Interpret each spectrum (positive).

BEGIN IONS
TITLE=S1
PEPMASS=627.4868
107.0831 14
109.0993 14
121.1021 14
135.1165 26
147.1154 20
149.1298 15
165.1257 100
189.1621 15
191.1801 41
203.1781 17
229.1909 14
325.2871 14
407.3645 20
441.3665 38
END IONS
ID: By mass alone: 147.1154 C11H15+, 135.1165 C10H15+. Observed at 19.2 min.

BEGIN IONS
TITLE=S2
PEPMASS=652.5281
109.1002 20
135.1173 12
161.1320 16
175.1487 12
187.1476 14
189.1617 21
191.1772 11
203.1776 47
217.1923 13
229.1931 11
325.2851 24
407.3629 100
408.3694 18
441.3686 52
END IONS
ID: Likely formula C42H66O4 ([M+NH4]+, ion C42H70NO4+). Confidence 0.83. Observed at 19.2 min.

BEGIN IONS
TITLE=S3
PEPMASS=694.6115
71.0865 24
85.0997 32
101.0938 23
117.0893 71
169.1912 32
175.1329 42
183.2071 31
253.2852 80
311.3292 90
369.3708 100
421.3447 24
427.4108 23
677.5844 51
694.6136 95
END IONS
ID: Mass differences fit NH3 to 677.5844. By mass alone: 85.0997 C6H13+. Observed at 19.2 min.

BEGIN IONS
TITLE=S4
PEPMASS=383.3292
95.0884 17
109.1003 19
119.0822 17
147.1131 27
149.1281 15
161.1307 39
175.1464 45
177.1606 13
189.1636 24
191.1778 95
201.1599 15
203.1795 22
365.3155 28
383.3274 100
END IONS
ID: Ion formula probably C27H43O+. A better scan would help confirm this. Confidence 0.83. Observed at 19.3 min.
Possible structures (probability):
- alfacalcidol, C=C1C(=CC=C2CCCC3(C)C2CCC3C(C)CCCC(C)C)CC(O)CC1O as [M+H-H2O]+, p=0.17
- C=C1CCCCC1=CC=C1CCCC2(C)C1CCC2C(C)C=CC(O)C(C)C as [M+H]+, p=0.03
- C=C1CCCCC1=CC=C1CCCC2(C)C(CCC=CCC(C)(C)O)CCC12 as [M+H]+, p=0.03
- something else, p=0.77

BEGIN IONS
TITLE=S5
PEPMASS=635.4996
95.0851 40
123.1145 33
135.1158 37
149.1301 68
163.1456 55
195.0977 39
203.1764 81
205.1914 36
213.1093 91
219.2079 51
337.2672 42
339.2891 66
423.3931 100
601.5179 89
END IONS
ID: Ion formula probably C42H67O4+. Another ion of the same compound would help confirm this. Much of the strong signal is not assigned to this ion. Observed at 19.6 min.

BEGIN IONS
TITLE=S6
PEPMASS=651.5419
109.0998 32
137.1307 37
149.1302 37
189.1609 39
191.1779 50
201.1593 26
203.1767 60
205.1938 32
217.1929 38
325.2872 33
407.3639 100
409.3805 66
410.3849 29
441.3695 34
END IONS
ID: Ion formula probably C42H71N2O3+. Another ion of the same compound would help confirm this. Confidence 0.70. Observed at 19.3 min.

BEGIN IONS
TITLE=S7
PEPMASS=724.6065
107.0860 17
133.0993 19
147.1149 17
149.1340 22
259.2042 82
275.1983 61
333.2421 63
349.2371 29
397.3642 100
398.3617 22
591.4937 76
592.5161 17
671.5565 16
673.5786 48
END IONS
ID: Main product ions: 591.4937 C37H67O5+, 397.3642 C25H49O3+, 259.2042 C18H27O+. Ion formula probably C43H82NO7+. Confidence 0.55. Observed at 19.1 min.

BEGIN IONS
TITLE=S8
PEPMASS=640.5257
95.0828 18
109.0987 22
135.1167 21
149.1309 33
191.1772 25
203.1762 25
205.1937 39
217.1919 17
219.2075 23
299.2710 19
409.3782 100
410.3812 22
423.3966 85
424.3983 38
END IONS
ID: Ion formula probably C41H70NO4+. Confidence 0.79. Observed at 19.3 min.
Possible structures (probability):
- C=C(C)C1CCC2(C(=O)NCCCCCCCCCCC(=O)O)CCC3(C)C(CCC4C5(C)CCC(O)C(C)(C)C5CCC43C)C12 as [M+H]+, p=0.18
- C=C(C)C1CCC2(NC(=O)CCCCCCCCCCC(=O)O)CCC3(C)C(CCC4C5(C)CCC(O)C(C)(C)C5CCC43C)C12 as [M+H]+, p=0.07
- C=C(C)C1CCC2(CCCN(C)CC)CCC3(C)C(CCC4C5(C)CCC(OC(=O)CC(C)(C)C(=O)O)C(C)(C)C5CCC43C)C12 as [M+H]+, p=0.05
- C=CCOC(=O)CC(C)(C)CC(=O)OC1CCC2(C)C(CCC3(C)C2CCC2C4C(C(=C)C)CCC4(CC)CCC23C)C1(C)C as [M+NH4]+, p=0.04
- something else, p=0.66

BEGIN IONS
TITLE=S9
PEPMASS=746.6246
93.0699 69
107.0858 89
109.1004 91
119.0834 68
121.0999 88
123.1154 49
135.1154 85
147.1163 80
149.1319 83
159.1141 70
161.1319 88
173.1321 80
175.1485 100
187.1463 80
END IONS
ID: Fragments: 187.1463 C14H19+, 135.1154 C10H15+, 109.1004 C8H13+, 107.0858 C8H11+. Composition C46H84NO6+; not identified further. Confidence 0.97. Observed at 19.2 min.

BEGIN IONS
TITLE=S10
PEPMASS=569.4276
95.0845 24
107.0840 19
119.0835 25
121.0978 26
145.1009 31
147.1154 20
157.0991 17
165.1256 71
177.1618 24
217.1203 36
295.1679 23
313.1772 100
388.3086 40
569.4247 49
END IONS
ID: By mass alone: 147.1154 C11H15+, 145.1009 C11H13+, 95.0845 C7H11+. Observed at 19.5 min.

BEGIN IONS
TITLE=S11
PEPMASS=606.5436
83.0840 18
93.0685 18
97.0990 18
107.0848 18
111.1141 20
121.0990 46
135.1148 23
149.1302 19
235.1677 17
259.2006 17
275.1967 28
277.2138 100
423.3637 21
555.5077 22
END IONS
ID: By mass alone: 107.0848 C8H11+, 83.0840 C6H11+. Observed at 19.4 min.

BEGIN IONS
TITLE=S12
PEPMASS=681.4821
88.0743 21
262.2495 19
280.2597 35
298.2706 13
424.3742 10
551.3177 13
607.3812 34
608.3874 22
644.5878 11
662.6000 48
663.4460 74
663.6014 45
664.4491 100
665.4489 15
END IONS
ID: Ion formula probably C42H67NO4P+. The selected precursor is its M+1 isotope peak. Observed at 19.6 min.

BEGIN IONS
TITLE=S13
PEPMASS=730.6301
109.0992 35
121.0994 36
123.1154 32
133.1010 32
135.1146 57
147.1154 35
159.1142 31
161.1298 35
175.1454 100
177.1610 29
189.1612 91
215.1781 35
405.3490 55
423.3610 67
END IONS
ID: Ion formula probably C46H84NO5+. A better scan would help confirm this. Much of the strong signal is not assigned to this ion. Observed at 19.6 min.

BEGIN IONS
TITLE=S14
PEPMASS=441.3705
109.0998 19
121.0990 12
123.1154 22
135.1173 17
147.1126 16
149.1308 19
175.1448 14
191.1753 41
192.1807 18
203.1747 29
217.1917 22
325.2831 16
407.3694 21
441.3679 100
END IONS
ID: Composition C30H49O2+; not identified further. A better scan would help confirm this. Much of the strong signal is not assigned to this ion. Observed at 19.7 min.

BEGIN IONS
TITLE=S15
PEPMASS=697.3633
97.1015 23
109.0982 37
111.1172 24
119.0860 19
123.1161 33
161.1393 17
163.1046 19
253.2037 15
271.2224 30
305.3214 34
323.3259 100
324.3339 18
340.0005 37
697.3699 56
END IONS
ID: By mass alone: 123.1161 C9H15+, 111.1172 C8H15+, 97.1015 C7H13+. Observed at 19.5 min.

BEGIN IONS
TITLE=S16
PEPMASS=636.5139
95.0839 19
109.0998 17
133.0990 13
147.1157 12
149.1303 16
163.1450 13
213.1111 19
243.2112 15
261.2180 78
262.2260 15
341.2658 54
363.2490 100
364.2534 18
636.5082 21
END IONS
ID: Ion formula probably C38H70NO6+. Observed at 19.4 min.

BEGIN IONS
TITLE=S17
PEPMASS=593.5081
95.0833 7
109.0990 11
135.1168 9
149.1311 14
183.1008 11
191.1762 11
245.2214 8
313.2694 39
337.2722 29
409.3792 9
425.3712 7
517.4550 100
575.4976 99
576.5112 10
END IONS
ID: Ion formula probably C37H69O5+. A better scan would help confirm this. Much of the strong signal is not assigned to this ion. Observed at 19.6 min.

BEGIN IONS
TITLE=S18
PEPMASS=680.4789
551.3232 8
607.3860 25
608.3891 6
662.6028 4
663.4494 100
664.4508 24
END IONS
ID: [M+NH4]+ of C42H63O4P, probably Tris(2,4-di-tert-butylphenyl)phosphate, CC(C)(C)c1ccc(OP(=O)(Oc2ccc(C(C)(C)C)cc2C(C)(C)C)Oc2ccc(C(C)(C)C)cc2C(C)(C)C)c(C(C)(C)C)c1. A better scan would help confirm this. Confidence 0.71. Observed at 19.4 min.
Possible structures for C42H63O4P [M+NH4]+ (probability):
- Tris(2,4-di-tert-butylphenyl)phosphate, CC(C)(C)c1ccc(OP(=O)(Oc2ccc(C(C)(C)C)cc2C(C)(C)C)Oc2ccc(C(C)(C)C)cc2C(C)(C)C)c(C(C)(C)C)c1, p=0.71
- something else, p=0.29

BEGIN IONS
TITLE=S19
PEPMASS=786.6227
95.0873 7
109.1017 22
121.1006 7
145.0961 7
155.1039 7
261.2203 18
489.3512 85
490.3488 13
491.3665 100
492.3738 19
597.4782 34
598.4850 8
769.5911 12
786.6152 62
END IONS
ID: By mass alone: 145.0961 C6H13N2O2+. Observed at 19.7 min.

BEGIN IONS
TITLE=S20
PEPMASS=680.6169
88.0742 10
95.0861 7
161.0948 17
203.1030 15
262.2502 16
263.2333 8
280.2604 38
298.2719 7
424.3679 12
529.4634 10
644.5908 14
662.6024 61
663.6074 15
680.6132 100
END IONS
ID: Probably Cer 42:2;O4, C42H81NO5, as [M+H]+. Confidence 0.74. Observed at 19.3 min.

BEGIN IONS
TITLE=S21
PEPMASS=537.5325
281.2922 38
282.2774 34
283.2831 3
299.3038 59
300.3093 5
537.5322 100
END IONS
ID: Assigned ions: 299.3038 C18H39N2O+, 282.2774 C18H36NO+, 281.2922 C18H37N2+. Tentatively N-[2-(hexadecanoylamino)ethyl]hexadecanamide, CCCCCCCCCCCCCCCC(=O)NCCNC(=O)CCCCCCCCCCCCCCC or a related isomer (C34H68N2O2, [M+H]+). Confidence 0.66. Observed at 19.0 min.
Possible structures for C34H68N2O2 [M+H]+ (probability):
- N-[2-(hexadecanoylamino)ethyl]hexadecanamide, CCCCCCCCCCCCCCCC(=O)NCCNC(=O)CCCCCCCCCCCCCCC, p=0.66
- something else, p=0.34

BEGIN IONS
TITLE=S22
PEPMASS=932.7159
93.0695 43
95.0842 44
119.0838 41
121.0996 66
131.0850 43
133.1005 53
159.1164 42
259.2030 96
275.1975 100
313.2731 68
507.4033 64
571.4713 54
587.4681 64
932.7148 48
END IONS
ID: By mass alone: 131.0850 C10H11+, 95.0842 C7H11+, 93.0695 C7H9+. Observed at 19.1 min.

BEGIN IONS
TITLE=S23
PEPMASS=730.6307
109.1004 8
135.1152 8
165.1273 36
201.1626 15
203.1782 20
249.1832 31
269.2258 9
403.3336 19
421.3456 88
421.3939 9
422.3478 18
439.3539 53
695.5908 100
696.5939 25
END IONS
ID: Fragment formulas: 695.5908 C46H79O4+, 249.1832 C16H25O2+, 203.1782 C15H23+, 165.1273 C11H17O+. Likely formula C46H80O5 ([M+NH4]+, ion C46H84NO5+). Observed at 19.0 min.

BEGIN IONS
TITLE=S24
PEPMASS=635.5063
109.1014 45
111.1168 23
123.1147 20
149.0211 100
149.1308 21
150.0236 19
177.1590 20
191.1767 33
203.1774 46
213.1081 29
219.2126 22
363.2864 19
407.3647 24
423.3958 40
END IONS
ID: By mass alone: 111.1168 C8H15+, 109.1014 C8H13+. Observed at 19.3 min.

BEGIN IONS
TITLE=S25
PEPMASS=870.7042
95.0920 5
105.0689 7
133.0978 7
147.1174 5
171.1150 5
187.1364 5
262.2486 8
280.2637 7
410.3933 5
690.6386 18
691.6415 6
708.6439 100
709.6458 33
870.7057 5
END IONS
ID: Peaks explained: 708.6439 C44H86NO5+, 690.6386 C44H84NO4+, 280.2637 C18H34NO+, 171.1150 C13H15+, 105.0689 C8H9+. Likely formula C50H95NO10 ([M+H]+, ion C50H96NO10+). Confidence 0.72. Observed at 19.1 min.

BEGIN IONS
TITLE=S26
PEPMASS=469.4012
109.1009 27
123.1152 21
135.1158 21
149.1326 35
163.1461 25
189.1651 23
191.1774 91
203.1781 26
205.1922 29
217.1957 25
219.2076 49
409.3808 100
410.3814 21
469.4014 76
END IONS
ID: Assigned ions: 409.3808 C30H49+, 191.1774 C14H23+. Likely formula C32H52O2 ([M+H]+, ion C32H53O2+). Confidence 0.74. Observed at 19.2 min.
Possible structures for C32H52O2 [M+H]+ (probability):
- beta-amyrin acetate, CC(=O)OC1CCC2(C)C(CCC3(C)C2CC=C2C4CC(C)(C)CCC4(C)CCC23C)C1(C)C, p=0.07
- CC(=O)OC1CCC2(C)C(CCC3(C)C2CC=C2C4C(C)C(C)CCC4(C)CCC23C)C1(C)C, p=0.07
- something else, p=0.86

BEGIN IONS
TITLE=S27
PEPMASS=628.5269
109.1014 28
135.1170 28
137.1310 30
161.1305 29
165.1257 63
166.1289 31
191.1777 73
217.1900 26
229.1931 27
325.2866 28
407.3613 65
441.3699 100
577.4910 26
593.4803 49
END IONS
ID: Ion formula probably C40H70NO4+. Confidence 0.81. Observed at 19.2 min.
Possible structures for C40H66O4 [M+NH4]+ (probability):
- C=C(C)C1CCC2(COC(=O)CCCC)CCC3(C)C(CCC4C5(C)CCC(OC(=O)CCCC)C(C)(C)C5CCC43C)C12, p=0.13
- C=C(C)C1CCC2(CCCC)CCC3(C)C(CCC4C5(C)CCC(OC(=O)CC(C)(C)CC(=O)O)C(C)(C)C5CCC43C)C12, p=0.11
- C=C(C)C1CCC2(COC(=O)C(C)(C)C)CCC3(C)C(CCC4C5(C)CCC(OC(=O)C(C)(C)C)C(C)(C)C5CCC43C)C12, p=0.09
- C=C(C)C1CCC2(CCCCC)CCC3(C)C(CCC4C5(C)CCC(OC(=O)CC(C)(C)C(=O)O)C(C)(C)C5CCC43C)C12, p=0.05
- C=C(COC(=O)CCCCCCC)C1CCC2(C)CCC3(C)C(CCC4C5(C)CCC(OC(C)=O)C(C)(C)C5CCC43C)C12, p=0.04
- something else, p=0.58

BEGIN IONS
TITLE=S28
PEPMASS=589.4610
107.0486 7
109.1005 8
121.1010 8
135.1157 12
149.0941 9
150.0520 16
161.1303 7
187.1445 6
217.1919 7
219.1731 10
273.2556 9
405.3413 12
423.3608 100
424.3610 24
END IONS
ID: Ion formula probably C40H61O3+. Another ion of the same compound would help confirm this. Confidence 0.58. Observed at 19.3 min.

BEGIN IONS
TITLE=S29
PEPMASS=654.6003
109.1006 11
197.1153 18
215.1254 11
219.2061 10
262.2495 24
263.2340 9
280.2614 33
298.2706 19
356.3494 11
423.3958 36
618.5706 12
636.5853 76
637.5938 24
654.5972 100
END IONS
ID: Assigned ions: 636.5853 C40H78NO4+, 280.2614 C18H34NO+. Likely formula C40H79NO5 ([M+H]+, ion C40H80NO5+). Confidence 0.93. Observed at 19.3 min.

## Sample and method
Organism: Euphorbia lathyris
Mass spectrometer: Maxis II q-TOF
Preparation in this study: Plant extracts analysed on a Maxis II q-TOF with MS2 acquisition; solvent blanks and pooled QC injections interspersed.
Project: Various plant parts
